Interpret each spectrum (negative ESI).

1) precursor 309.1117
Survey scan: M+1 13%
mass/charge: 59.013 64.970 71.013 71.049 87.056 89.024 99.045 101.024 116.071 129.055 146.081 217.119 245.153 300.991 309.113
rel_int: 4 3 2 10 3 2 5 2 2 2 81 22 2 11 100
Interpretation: No confident formula. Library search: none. It comes off at 1.5 min. Collision energy 40.

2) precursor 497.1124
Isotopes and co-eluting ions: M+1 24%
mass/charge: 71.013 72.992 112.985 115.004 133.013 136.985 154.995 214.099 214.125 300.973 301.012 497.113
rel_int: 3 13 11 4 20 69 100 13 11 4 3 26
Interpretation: C16H26NaO16-; most likely C15H26O14 as [M-H+HCOONa]-. No structure assigned. Another ion of the same compound would help confirm this. It comes off at 1.6 min. Collision energy 40.
Peaks:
- m/z 72.992 C2HO3-
- m/z 112.985 C2H2NaO4-
- m/z 115.004 C4H3O4-
- m/z 133.013 C4H5O5-
- m/z 136.985 C4H2NaO4-
- m/z 154.995 C4H4NaO5-
- m/z 214.099 C14H14O2-•
- m/z 497.113 C16H26NaO16- precursor

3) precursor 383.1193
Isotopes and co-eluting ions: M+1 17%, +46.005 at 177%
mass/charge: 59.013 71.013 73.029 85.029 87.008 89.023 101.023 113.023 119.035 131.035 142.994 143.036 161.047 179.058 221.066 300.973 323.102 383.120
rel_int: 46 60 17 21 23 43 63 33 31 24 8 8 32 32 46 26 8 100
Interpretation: Neutral losses: C6H10O5 to 221.066, C12H20O10 to 59.013. Tentative formulas, best first: C19H19N4O3S- (91% of fragment height). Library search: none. It comes off at 1.6 min. Collision energy 40.

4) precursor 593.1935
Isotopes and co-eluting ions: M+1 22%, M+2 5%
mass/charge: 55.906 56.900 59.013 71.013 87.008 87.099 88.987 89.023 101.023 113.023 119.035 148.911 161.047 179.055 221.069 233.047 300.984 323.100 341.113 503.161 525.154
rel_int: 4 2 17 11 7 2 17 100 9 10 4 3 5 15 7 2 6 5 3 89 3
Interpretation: Ion formula probably C21H37O19-. It comes off at 1.6 min. Collision energy 40.
Peaks:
- m/z 59.013 C2H3O2-
- m/z 71.013 C3H3O2-
- m/z 87.008 C3H3O3-
- m/z 88.987 C2HO4-
- m/z 89.023 C3H5O3-
- m/z 101.023 C4H5O3-
- m/z 113.023 C5H5O3-
- m/z 179.055 C6H11O6-

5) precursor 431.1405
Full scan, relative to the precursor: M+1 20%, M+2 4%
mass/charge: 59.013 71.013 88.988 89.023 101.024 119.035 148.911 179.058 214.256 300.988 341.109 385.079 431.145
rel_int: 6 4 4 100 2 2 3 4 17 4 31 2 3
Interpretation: Ion formula probably C15H27O14-. It comes off at 1.6 min. Collision energy 40.
Peaks:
- m/z 59.013 C2H3O2-
- m/z 89.023 C3H5O3-

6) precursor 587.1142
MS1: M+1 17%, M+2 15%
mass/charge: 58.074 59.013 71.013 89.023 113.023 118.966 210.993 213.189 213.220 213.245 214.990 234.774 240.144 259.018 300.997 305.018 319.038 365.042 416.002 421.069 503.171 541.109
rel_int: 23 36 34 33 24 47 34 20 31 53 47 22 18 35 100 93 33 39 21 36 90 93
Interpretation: No confident formula. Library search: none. It comes off at 1.6 min. Collision energy 40.

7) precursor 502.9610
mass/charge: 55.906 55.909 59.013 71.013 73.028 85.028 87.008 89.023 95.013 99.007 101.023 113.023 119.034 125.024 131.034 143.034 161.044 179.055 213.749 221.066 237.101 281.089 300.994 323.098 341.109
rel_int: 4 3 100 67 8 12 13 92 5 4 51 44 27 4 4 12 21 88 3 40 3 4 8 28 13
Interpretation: No confident formula. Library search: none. The spectrum may be mixed. It comes off at 1.6 min. Collision energy 40.

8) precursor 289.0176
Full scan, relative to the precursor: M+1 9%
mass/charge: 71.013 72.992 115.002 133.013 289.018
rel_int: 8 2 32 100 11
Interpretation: Ion formula probably C10H9O10-. It comes off at 1.6 min. Collision energy 40.
Candidates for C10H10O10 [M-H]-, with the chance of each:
- 0.10 O=CCC1(O)CC(=O)OC(C(=O)O)CC(=O)OOC1=O
- 0.04 1,4,7,10,13-pentaoxacyclopentadecane-2,5,8,11,14-pentone, O=C1COC(=O)COC(=O)COC(=O)COC(=O)CO1
- 0.86 none of these
Peaks:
- m/z 71.013 C3H3O2-
- m/z 115.002 C4H3O4-
- m/z 133.013 C4H5O5-
- m/z 289.018 C10H9O10- precursor

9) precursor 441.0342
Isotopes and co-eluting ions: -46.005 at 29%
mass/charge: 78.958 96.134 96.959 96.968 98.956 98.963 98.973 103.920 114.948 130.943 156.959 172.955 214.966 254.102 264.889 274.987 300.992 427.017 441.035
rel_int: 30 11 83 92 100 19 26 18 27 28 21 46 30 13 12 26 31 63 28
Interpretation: Reads as inorganic or metal-containing ion. It comes off at 1.6 min. Collision energy 40.

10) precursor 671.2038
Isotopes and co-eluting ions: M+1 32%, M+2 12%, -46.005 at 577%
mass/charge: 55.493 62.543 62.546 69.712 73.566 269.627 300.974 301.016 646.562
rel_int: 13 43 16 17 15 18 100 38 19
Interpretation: Ion formula probably C26H39O20-. Another ion of the same compound would help confirm this. Some main peaks are unassigned, so the spectrum may be mixed. It comes off at 1.7 min. Collision energy 40.

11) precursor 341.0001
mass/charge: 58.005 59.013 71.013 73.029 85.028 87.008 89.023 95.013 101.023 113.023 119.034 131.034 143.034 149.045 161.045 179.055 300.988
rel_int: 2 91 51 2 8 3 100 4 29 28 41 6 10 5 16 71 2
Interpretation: No confident formula. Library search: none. The spectrum may be mixed. It comes off at 1.7 min. Collision energy 40.

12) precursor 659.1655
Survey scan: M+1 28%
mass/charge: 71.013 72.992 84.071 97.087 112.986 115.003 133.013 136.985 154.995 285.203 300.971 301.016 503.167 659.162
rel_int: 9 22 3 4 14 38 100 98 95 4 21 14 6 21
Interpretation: C22H36NaO21-; most likely C21H36O19 as [M-H+HCOONa]-. No structure assigned. Another ion of the same compound would help confirm this. It comes off at 1.7 min. Collision energy 40.
Peaks:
- m/z 71.013 C3H3O2-
- m/z 72.992 C2HO3-
- m/z 112.986 C2H2NaO4-
- m/z 115.003 C4H3O4-
- m/z 133.013 C4H5O5-
- m/z 136.985 C4H2NaO4-
- m/z 154.995 C4H4NaO5-
- m/z 301.016 C9H10NaO10-
- m/z 659.162 C22H36NaO21- precursor

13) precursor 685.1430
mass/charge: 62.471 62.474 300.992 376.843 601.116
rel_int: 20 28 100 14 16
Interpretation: Ion formula probably C32H29O17-. A better scan would help confirm this. The spectrum may be mixed. It comes off at 1.7 min. Collision energy 40.

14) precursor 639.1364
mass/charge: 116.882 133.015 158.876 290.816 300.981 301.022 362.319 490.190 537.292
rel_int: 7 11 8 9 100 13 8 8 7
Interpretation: Ion formula probably C31H27O15-. Another ion of the same compound would help confirm this. The spectrum may be mixed. It comes off at 1.7 min. Collision energy 40.

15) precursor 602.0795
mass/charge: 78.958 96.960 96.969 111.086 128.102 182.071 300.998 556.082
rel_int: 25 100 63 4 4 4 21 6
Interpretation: Reads as inorganic or metal-containing ion. The spectrum may be mixed. It comes off at 1.7 min. Collision energy 40.

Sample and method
Sample origin: Triticum aestivum
Instrument: Thermo Q Exactive HF-X Orbitrap
Study design: Two high-quality wheat cultivars with different processing quality were compared by untargeted metabolomics of mature grains. The design compares cultivar ZM7698 with ZM22 (the control), with six replicates each, in positive and negative ionisation modes.
Extract: 80% methanol
Strain: Zhengmai 7698
Material: grain
Method: negative polarity, C18
Sample metadata: chromatography: Reversed phase; Thermo Hypersil GOLD C18 (100 x 2.1mm, 1.9um)
Study: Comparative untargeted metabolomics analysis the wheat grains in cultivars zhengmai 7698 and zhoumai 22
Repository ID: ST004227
